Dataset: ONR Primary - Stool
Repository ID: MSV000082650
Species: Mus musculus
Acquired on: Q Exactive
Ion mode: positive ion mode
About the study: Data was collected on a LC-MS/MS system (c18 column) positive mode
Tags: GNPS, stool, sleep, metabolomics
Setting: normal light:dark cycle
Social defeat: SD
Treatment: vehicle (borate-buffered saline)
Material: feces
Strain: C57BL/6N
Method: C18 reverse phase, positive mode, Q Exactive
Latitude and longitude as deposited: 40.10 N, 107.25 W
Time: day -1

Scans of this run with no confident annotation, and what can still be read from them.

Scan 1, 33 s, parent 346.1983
86.0966:100 C5H12N+, 185.1648:67 C10H21N2O+, 72.0810:46 C4H10N+, 84.0810:24 C5H10N+, 213.1599:18 C11H21N2O2+, 129.1030:8 C6H13N2O+, 70.0653:7 C4H8N+, 138.0556:6 C7H8NO2+, 116.0706:6 C5H10NO2+, 130.0857:6 C6H12NO2+, 126.0551:6 C6H8NO2+, 69.0704:5 C5H9+, 311.1568:5, 238.2120:5, 166.0425:4, 113.1024:4
-> [M+H]+ of C15H27N3O6; a weak lead is Leu-Asp-Val, CC(C)CC(N)C(=O)NC(CC(=O)O)C(=O)NC(C(=O)O)C(C)C or something close to it. Likely class: Polypeptides.

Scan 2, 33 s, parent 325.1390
325.1401:100 C15H21N2O6+ (precursor), 84.0809:49 C5H10N+, 70.0655:24 C4H8N+, 239.1027:10 C11H15N2O4+ loss of C4H6O2, 196.0970:9 C10H14NO3+, 307.1302:9, 110.0714:8, 122.0709:8, 182.1296:8, 85.0840:7, 116.0709:7 C5H10NO2+, 321.7448:7, 60.0563:7, 279.1320:7, 72.0810:6 C4H10N+, 110.8710:6, 175.0873:6 C10H11N2O+, 179.1723:6, 61.0063:5
-> Ion formula probably C15H21N2O6+.

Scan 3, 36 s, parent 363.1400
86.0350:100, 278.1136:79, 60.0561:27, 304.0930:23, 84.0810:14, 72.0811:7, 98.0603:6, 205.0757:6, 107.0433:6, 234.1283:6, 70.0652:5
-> Small ions: 98.0603 C5H8NO+, 84.0810 C5H10N+, 72.0811 C4H10N+, 70.0652 C4H8N+.

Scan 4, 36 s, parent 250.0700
208.0604:100 C10H10NO4+ loss of C2H2O, 250.0708:75 C12H12NO5+ (precursor), 72.0811:25, 232.0614:11 C12H10NO4+ loss of H2O, 84.0809:10, 222.0446:10, 104.0530:10, 56.0500:8 C3H6N+, 176.0717:7 C10H10NO2+ loss of C2H2O3, 233.0646:7, 164.0719:6, 120.0806:6 C8H10N+, 91.9120:6, 134.0583:5, 102.0678:5, 61.9078:4, 59.0190:4
-> Likely formula C12H11NO5 ([M+H]+, ion C12H12NO5+). A better scan would help confirm this.
Ranked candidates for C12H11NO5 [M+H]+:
CC(=O)C(=Cc1cc(O)cc([N+](=O)[O-])c1)C(C)=O (in silico): 7%
2-acetamido-3-(1,3-benzodioxol-5-yl)prop-2-enoic acid, CC(=O)NC(=Cc1ccc2c(c1)OCO2)C(=O)O: 6%
(5-methoxy-3-methyl-4,7-dioxo-1H-indol-2-yl) acetate, COC1=CC(=O)c2[nH]c(OC(C)=O)c(C)c2C1=O: 5%
something else: 82%

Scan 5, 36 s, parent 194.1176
194.1175:100 C11H16NO2+ (precursor), 135.0441:58 C8H7O2+ loss of C3H9N, 58.0656:19 C3H8N+, 188.9247:11, 170.9140:5
-> [M]+ of C11H16NO2; best candidate, uncertain: (4-carboxyphenyl)methyl-trimethylazanium, C[N+](C)(C)Cc1ccc(C(=O)O)cc1.
Ranked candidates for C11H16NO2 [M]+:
(4-carboxyphenyl)methyl-trimethylazanium, C[N+](C)(C)Cc1ccc(C(=O)O)cc1: 56%
(3-carboxyphenyl)methyl-trimethylazanium, C[N+](C)(C)Cc1cccc(C(=O)O)c1: 6%
something else: 38%

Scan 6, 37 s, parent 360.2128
86.0965:100 C5H12N+, 185.1649:77 C10H21N2O+, 129.1023:48 C6H13N2O+, 72.0811:38 C4H10N+, 84.0809:30 C5H10N+, 213.1598:22 C11H21N2O2+, 148.0609:16 C5H10NO4+, 70.0656:7 C4H8N+, 358.0749:5, 262.3291:5, 110.0715:4 C5H8N3+, 331.0804:4, 258.0749:4, 250.8386:4, 260.3199:4, 177.8419:4, 262.9816:4, 130.0862:4, 163.8420:4
-> [M+H]+ of C16H29N3O6; a weak lead is Leu-Val-Glu, CC(C)CC(N)C(=O)NC(C(=O)NC(CCC(=O)O)C(=O)O)C(C)C or something close to it. Likely class: Polypeptides.
Ranked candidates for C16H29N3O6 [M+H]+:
Val-Ile-Glu, CCC(C)C(NC(=O)C(N)C(C)C)C(=O)NC(CCC(=O)O)C(=O)O: 6%
Leu-Val-Glu, CC(C)CC(N)C(=O)NC(C(=O)NC(CCC(=O)O)C(=O)O)C(C)C: 4%
Ile-Val-Glu, CCC(C)C(N)C(=O)NC(C(=O)NC(CCC(=O)O)C(=O)O)C(C)C: 4%
something else: 86%

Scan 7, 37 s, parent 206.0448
107.0492:100 C7H7O+ loss of C3HNO3, 206.0452:56 C10H8NO4+ (precursor), 108.0445:52 C6H6NO+ loss of C4H2O3, 149.0598:26, 178.0497:8 C9H8NO3+ loss of CO, 84.0810:7, 178.0725:6, 161.0707:5, 110.0872:5, 120.0440:5 C7H6NO+ loss of C3H2O3
-> Ion formula probably C10H8NO4+.
Ranked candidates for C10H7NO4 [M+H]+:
xanthurenic acid, O=C(O)c1cc(O)c2cccc(O)c2n1: 42%
something else: 58%

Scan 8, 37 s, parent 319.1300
211.0867:100 C13H11N2O+, 319.1285:97 C16H19N2O5+ (precursor), 301.1187:94 C16H17N2O4+ loss of H2O, 86.0966:44 C5H12N+, 302.1249:13, 84.0811:13 C5H10N+, 70.0657:11 C4H8N+, 130.0865:9 C6H12NO2+, 100.0529:6, 86.0163:6
-> Likely formula C16H18N2O5 ([M+H]+, ion C16H19N2O5+).
Ranked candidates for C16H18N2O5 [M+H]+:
1-(9H-pyrido[3,4-b]indol-1-yl)pentane-1,2,3,4,5-pentol, OCC(O)C(O)C(O)C(O)c1nccc2c1[nH]c1ccccc12 (in silico): 11%
OCc1cc2c([nH]c3ccccc32)c(C(O)C(O)C(O)CO)n1: 6%
1-(1H-perimidin-2-yl)pentane-1,2,3,4,5-pentol, OCC(O)C(O)C(O)C(O)C1=Nc2cccc3cccc(c23)N1: 4%
something else: 79%

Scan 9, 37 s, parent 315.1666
114.0662:100 C4H8N3O+, 160.0970:23 C7H14NO3+, 100.0757:11 C5H10NO+, 128.0707:9 C6H10NO2+, 166.0612:9 C7H8N3O2+, 110.0601:8 C6H8NO+, 297.1568:7 C13H21N4O4+ loss of H2O, 89.0598:7 C4H9O2+, 86.0965:4
-> Likely formula C13H22N4O5 ([M+H]+, ion C13H23N4O5+). A better scan would help confirm this.

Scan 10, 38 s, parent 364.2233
364.2236:100 C19H30N3O4+ (precursor), 167.1066:74 C10H15O2+, 121.1010:12 C9H13+, 84.0809:12 C5H10N+, 318.2189:10 C18H28N3O2+ loss of CH2O2, 114.0665:10 C4H8N3O+, 86.0350:9, 110.0708:8 C5H8N3+, 272.1638:7 C17H22NO2+ loss of C2H8N2O2
-> Ion formula probably C19H30N3O4+. A better scan would help confirm this.

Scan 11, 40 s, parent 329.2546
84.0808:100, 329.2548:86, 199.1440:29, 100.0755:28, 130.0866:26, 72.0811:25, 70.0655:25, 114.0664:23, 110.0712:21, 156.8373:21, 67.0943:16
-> Tentative formulas, best first: C16H33N4O3+ 0.78. Top candidate: [M+H]+ of C16H32N4O3. If C16H33N4O3+: main product ions: 199.1440 C10H19N2O2+, 130.0866 C6H12NO2+, 114.0664 C4H8N3O+, 110.0712 C5H8N3+, 100.0755 C5H10NO+, 84.0808 C5H10N+, 72.0811 C4H10N+, 70.0655 C4H8N+.

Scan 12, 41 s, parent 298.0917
298.0929:100 C13H16NO7+ (precursor), 262.0710:60 C13H12NO5+ loss of 2 H2O, 192.0290:43 C9H6NO4+, 84.0810:30 C5H10N+, 234.1130:30, 232.0600:27 C12H10NO4+ loss of CH6O3, 280.1184:23, 262.1073:20, 120.0806:12 C8H10N+, 244.0603:10 C13H10NO4+ loss of 3 H2O, 86.0968:9 C5H12N+, 132.0813:9 C9H10N+, 136.0619:8, 280.0840:7, 218.0445:6 C11H8NO4+ loss of C2H8O3, 110.0715:6, 131.0583:5, 216.1028:5, 124.0226:5, 130.1172:5, 89.8764:4, 96.0704:4, 70.0653:4 C4H8N+
-> Likely formula C13H15NO7 ([M+H]+, ion C13H16NO7+). A better scan would help confirm this.

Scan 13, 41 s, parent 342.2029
342.2025:100 C16H28N3O5+ (precursor), 110.0711:50 C5H8N3+, 156.0768:22 C6H10N3O2+, 296.1971:20 C15H26N3O3+ loss of CH2O2, 84.0810:12 C5H10N+, 86.0969:6 C5H12N+, 282.8792:5, 70.0653:5 C4H8N+, 83.0600:5 C4H7N2+, 136.9036:5, 95.0611:5 C5H7N2+, 157.9599:5
-> Likely formula C16H27N3O5 ([M+H]+, ion C16H28N3O5+). Likely class: Carboxylic acids and derivatives.
Ranked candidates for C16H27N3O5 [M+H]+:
O=C(CC(O)CCCCCCCO)NC(Cc1cnc[nH]1)C(=O)O (in silico): 16%
something else: 84%

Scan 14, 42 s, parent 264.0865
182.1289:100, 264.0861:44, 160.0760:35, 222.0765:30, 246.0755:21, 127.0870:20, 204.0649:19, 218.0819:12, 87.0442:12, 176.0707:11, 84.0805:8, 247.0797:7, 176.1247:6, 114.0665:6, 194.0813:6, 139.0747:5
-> Mass differences fit H2O to 246.0755, C2H2O to 222.0765, CH2O2 to 218.0819, C2H4O2 to 204.0649. Small ions: 127.0870 C6H11N2O+, 114.0665 C4H8N3O+, 87.0442 C4H7O2+, 84.0805 C5H10N+.

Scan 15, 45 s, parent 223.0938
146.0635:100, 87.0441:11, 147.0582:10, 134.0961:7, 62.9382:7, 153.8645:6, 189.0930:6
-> Small ions: 87.0441 C4H7O2+.
